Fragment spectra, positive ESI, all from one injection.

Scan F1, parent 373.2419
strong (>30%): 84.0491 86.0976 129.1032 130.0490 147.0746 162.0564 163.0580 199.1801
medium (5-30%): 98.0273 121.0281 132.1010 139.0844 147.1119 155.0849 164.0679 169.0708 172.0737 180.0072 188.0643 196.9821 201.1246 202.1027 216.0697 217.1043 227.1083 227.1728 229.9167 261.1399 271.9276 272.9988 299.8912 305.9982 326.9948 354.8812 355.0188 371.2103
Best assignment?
Tentative composition C17H33N4O5+. This spectrum alone may not be enough to confirm it. Observed at 1.3 min.

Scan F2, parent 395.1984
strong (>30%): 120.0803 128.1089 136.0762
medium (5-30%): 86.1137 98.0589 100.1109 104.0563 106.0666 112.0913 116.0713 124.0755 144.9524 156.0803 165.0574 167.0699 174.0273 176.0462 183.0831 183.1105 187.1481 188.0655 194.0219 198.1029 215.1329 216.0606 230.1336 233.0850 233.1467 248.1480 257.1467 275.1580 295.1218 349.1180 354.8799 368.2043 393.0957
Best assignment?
Neutral losses: C6H10O5 to 233.1467, C6H12O6 to 215.1329. By mass alone: 116.0713 C5H10NO2+, 100.1109 C6H14N+. No formula scored well. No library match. Observed at 1.4 min.

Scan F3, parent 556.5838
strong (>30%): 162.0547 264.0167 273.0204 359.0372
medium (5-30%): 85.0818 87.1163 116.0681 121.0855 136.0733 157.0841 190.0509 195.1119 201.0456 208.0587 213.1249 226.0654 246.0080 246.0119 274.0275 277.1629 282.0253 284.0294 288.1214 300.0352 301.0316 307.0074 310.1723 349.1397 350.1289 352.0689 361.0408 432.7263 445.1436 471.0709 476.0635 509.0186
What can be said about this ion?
By mass alone: 121.0855 C5H13O3+, 87.1163 C6H15+. No formula scored well. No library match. Observed at 1.7 min.

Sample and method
Organism or sample type: Mus musculus
Acquired on: maXis
Treatment: 6SL in drinking water
Time: day of treatment: d4
Material: feces
Treatment stage: Treatment
Method: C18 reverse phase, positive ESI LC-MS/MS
